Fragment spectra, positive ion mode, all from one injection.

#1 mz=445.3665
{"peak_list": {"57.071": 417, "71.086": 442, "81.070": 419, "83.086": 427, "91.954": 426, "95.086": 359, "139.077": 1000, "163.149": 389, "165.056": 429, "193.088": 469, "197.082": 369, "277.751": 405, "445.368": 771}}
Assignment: Ion formula probably C29H49O3+. This scan alone may not settle the call. Elutes at 7.7 min. Collision energy 27.5.
Peaks:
  m/z 57.071 C4H9+
  m/z 71.086 C5H11+
  m/z 81.070 C6H9+
  m/z 83.086 C6H11+
  m/z 95.086 C7H11+
  m/z 139.077 C8H11O2+
  m/z 163.149 C12H19+
  m/z 165.056 C9H9O3+
  m/z 445.368 C29H49O3+ (precursor)
Candidates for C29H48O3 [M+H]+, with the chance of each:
  CC(=O)OC1CC2(C)C(CCC3C2CCC2(C)C(C(C)CCCC(C)C)CCC32)CC1=O: 0.18
  CC(=O)OC1CC2CCC3C(CCC4(C)C(C(C)CCCC(C)C)CCC34)C2(C)CC1=O: 0.07
  CC(=O)OC1CCC2(C)C(C1)C(=O)CC1C2CCC2(C)C(C(C)CCCC(C)C)CCC12: 0.05
  not listed: 0.70

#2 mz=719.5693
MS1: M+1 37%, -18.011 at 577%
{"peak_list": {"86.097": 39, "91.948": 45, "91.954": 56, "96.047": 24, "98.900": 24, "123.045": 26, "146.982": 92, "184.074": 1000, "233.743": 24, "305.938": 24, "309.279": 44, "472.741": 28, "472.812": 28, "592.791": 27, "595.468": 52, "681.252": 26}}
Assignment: Ion formula probably C39H80N2O7P+. Elutes at 7.6 min. Collision energy 27.5.
Peaks:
  m/z 184.074 C5H15NO4P+
  m/z 309.279 C20H37O2+
  m/z 595.468 C32H68O7P+

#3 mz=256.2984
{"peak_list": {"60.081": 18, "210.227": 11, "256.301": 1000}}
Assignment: Ion formula probably C17H38N+. Class: Organonitrogen compounds. This scan alone may not settle the call. Elutes at 7.7 min. Collision energy 27.5.
Peaks:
  m/z 60.081 C3H10N+
  m/z 256.301 C17H38N+ (precursor)

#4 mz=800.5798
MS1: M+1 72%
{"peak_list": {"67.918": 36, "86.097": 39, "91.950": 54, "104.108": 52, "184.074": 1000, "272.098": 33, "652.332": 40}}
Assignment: A weak lead: PC 36:3;O, C44H82NO9P, [M+H]+. Elutes at 7.7 min. Collision energy 27.5.
Peaks:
  m/z 104.108 C5H14NO+
  m/z 184.074 C5H15NO4P+

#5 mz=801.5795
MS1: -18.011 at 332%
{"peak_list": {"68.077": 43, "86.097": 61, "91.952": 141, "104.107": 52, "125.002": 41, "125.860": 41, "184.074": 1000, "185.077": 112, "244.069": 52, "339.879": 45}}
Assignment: A weak lead: PC 36:3;O, C44H82NO9P, [M+H]+. The selected precursor is its M+1 isotope peak. Elutes at 7.7 min. Collision energy 27.5.

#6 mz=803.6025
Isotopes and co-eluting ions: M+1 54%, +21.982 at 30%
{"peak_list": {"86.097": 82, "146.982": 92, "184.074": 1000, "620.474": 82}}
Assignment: A weak lead: SM 42:7;O2, C47H83N2O6P, [M+H]+. Elutes at 7.7 min. Collision energy 27.5.
Peaks:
  m/z 86.097 C5H12N+
  m/z 184.074 C5H15NO4P+

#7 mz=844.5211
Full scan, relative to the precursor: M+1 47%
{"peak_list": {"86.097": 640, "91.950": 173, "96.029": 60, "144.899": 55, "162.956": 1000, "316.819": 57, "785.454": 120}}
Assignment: Losses from the precursor: C3H9N to 785.454. Low-mass fragments fit 86.097 C5H12N+. Possible markers: 86.097 (leucine or isoleucine immonium). Elutes at 7.7 min. Collision energy 27.5.

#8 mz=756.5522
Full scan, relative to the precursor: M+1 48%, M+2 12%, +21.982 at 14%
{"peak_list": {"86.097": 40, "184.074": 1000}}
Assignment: Ion C42H79NO8P+, likely [M+H]+ of C42H78NO8P; structure open. Class: Glycerophospholipids. Elutes at 7.6 min. Collision energy 27.5.
Peaks:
  m/z 184.074 C5H15NO4P+

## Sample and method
Acquired on: Thermo Q Exactive Orbitrap
Run type: pooled QC
Sample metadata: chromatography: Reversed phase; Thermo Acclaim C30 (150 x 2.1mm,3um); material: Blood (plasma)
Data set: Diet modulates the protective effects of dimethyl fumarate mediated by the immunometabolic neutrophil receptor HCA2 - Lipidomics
